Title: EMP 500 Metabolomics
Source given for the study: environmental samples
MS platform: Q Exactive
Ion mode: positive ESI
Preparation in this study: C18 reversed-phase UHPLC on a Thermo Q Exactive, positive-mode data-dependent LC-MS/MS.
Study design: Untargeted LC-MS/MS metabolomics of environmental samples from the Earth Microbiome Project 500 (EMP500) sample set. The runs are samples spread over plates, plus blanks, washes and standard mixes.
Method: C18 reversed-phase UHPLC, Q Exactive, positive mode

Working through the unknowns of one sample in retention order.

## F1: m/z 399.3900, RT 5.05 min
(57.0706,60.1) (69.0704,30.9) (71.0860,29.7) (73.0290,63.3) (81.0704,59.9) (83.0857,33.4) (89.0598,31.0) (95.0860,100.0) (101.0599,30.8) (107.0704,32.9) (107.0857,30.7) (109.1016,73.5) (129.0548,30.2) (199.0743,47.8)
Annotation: By mass alone: 129.0548 C6H9O3+, 109.1016 C8H13+, 107.0857 C8H11+, 107.0704 C4H11O3+, 101.0599 C5H9O2+, 95.0860 C7H11+, 89.0598 C4H9O2+, 83.0857 C6H11+, 81.0704 C6H9+, 73.0290 C3H5O2+, 71.0860 C5H11+, 69.0704 C5H9+, 57.0706 C4H9+. Possible markers: 89.0598 (polyethylene glycol unit).

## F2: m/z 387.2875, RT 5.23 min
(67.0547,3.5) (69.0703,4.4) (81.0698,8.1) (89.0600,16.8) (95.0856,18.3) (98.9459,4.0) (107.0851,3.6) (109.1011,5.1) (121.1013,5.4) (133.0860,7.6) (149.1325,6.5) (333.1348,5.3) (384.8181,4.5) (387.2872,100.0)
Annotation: By mass alone: 149.1325 C11H17+, 133.0860 C6H13O3+, 121.1013 C9H13+, 109.1011 C8H13+, 107.0851 C8H11+, 95.0856 C7H11+, 89.0600 C4H9O2+, 81.0698 C6H9+, 69.0703 C5H9+, 67.0547 C5H7+. Possible markers: 133.0860 (polyethylene glycol unit), 89.0600 (polyethylene glycol unit).

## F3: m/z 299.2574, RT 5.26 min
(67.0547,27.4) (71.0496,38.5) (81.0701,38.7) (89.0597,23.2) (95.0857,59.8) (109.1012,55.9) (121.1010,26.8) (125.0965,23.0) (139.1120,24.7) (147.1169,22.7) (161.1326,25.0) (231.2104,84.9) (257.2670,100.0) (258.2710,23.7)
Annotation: C18H35O3+; most likely C18H34O3 as [M+H]+. No structure assigned. (p = 0.96).
Peak formulas, by exact mass: m/z 231.2104 C17H27+ (CH8O3 lost); m/z 161.1326 C12H17+; m/z 147.1169 C11H15+; m/z 139.1120 C9H15O+; m/z 125.0965 C8H13O+; m/z 121.1010 C9H13+; m/z 109.1012 C8H13+; m/z 95.0857 C7H11+; m/z 81.0701 C6H9+; m/z 71.0496 C4H7O+; m/z 67.0547 C5H7+

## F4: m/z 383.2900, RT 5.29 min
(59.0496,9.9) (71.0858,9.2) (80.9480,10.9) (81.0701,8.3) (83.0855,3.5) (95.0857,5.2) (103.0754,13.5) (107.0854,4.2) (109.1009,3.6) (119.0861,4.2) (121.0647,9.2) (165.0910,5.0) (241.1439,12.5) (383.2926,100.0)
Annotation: Best ion formula, uncertain: C21H39N2O4+. (p = 0.61).
Peak formulas, by exact mass: m/z 383.2926 C21H39N2O4+ precursor; m/z 241.1439 C13H21O4+; m/z 165.0910 C10H13O2+; m/z 121.0647 C8H9O+; m/z 119.0861 C9H11+; m/z 109.1009 C8H13+; m/z 107.0854 C8H11+; m/z 103.0754 C5H11O2+; m/z 95.0857 C7H11+; m/z 83.0855 C6H11+; m/z 81.0701 C6H9+; m/z 71.0858 C5H11+; m/z 59.0496 C3H7O+

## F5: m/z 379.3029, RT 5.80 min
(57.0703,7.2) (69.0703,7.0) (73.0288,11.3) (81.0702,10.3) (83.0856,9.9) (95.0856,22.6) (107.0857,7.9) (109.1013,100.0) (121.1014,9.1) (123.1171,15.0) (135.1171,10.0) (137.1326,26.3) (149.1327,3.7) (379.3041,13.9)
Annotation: Best ion formula, uncertain: C24H43OS+. (p = 0.67).
Peak formulas, by exact mass: m/z 379.3041 C24H43OS+ precursor; m/z 137.1326 C10H17+; m/z 135.1171 C10H15+; m/z 123.1171 C9H15+; m/z 121.1014 C9H13+; m/z 109.1013 C8H13+; m/z 107.0857 C8H11+; m/z 95.0856 C7H11+; m/z 83.0856 C6H11+; m/z 81.0702 C6H9+; m/z 69.0703 C5H9+; m/z 57.0703 C4H9+

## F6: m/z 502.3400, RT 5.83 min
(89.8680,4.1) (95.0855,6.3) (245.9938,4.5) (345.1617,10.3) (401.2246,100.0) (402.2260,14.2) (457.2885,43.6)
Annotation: Best ion formula, uncertain: C23H52NO8S+. A better scan would help confirm this. Some main peaks are unassigned, so the spectrum may be mixed.

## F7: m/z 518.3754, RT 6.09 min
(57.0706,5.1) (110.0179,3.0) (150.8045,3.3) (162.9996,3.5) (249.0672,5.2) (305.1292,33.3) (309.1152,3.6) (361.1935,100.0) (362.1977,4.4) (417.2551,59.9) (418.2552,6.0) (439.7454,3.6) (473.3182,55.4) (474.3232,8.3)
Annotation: Losses from the precursor: C2H7N to 473.3182. By mass alone: 57.0706 C4H9+.

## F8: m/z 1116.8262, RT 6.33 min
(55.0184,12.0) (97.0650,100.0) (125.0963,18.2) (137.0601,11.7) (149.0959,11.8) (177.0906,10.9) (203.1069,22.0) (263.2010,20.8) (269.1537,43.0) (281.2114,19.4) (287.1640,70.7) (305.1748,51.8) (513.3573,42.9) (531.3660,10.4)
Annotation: By mass alone: 125.0963 C8H13O+, 97.0650 C6H9O+, 55.0184 C3H3O+.

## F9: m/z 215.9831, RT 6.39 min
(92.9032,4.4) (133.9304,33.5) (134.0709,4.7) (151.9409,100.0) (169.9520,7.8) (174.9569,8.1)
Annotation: Likely inorganic or metal-containing ion. (p = 0.80)

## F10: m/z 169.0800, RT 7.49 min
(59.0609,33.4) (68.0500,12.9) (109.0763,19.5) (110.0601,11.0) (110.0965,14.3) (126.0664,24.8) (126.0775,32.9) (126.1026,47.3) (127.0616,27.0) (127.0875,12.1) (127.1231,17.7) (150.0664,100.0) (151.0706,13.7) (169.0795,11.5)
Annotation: C7H10N3O2+; most likely C7H9N3O2 as [M+H]+. No structure assigned. What was isolated is the M+1 isotope of that ion. (p = 0.90)

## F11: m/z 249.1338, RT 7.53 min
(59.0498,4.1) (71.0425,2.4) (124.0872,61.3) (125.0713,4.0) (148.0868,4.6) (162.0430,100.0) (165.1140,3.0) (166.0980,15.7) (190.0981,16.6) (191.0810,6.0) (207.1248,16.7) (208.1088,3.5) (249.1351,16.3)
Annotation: Best ion formula, uncertain: C12H17N4O2+. This ion alone may not settle the call. (p = 0.84).
Peak formulas, by exact mass: m/z 249.1351 C12H17N4O2+ precursor; m/z 207.1248 C10H15N4O+ (C2H2O lost); m/z 191.0810 C10H11N2O2+ (C2H6N2 lost); m/z 190.0981 C10H12N3O+ (C2H5NO lost); m/z 166.0980 C8H12N3O+ (C4H5NO lost); m/z 162.0430 C8H6N2O2+•; m/z 148.0868 C8H10N3+; m/z 124.0872 C6H10N3+; m/z 59.0498 C3H7O+

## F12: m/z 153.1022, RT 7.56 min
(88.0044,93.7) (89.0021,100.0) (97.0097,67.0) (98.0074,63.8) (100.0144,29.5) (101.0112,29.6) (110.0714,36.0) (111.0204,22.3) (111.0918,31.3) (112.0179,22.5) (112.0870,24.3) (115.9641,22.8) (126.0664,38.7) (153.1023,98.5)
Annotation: Best ion formula, uncertain: C8H13N2O+. This spectrum alone may not be enough to confirm it.

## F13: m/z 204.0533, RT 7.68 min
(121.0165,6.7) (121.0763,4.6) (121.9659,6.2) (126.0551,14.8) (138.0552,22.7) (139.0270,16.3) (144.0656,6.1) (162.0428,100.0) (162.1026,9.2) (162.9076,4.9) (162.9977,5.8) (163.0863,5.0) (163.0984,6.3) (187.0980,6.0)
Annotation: C8H11KN3O+; most likely C8H11N3O as [M+K]+. No structure assigned. This ion alone may not settle the call. (p = 0.83).
Peak formulas, by exact mass: m/z 162.0428 C6H9KN3+ (C2H2O lost); m/z 139.0270 C4H8KN2O+ (C4H3N lost); m/z 121.0763 C7H9N2+ (CH2KNO lost); m/z 121.0165 C4H6KN2+ (C4H5NO lost)

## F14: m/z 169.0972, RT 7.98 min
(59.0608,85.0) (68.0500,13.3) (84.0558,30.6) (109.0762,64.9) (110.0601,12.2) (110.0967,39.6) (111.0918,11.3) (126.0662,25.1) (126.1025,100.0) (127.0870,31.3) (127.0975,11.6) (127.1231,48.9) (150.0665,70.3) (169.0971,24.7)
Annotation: Best ion formula, uncertain: C8H13N2O2+.

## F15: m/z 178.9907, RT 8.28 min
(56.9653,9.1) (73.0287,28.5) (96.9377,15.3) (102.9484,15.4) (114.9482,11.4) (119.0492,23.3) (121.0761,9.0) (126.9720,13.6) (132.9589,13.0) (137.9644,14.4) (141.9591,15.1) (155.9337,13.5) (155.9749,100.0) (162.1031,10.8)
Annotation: Likely inorganic or metal-containing ion. (p = 0.80)

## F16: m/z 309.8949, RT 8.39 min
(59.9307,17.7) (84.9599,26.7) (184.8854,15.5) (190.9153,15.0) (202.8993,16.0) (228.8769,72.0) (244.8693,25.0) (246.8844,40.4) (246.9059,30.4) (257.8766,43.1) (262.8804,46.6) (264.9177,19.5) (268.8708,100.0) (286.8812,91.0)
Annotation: Likely inorganic or metal-containing ion. (p = 0.80)

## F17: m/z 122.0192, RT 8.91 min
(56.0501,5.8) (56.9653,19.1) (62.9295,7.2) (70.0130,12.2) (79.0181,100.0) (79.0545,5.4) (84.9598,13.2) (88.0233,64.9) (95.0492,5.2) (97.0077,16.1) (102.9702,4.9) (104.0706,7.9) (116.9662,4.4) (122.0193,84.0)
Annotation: No annotation.
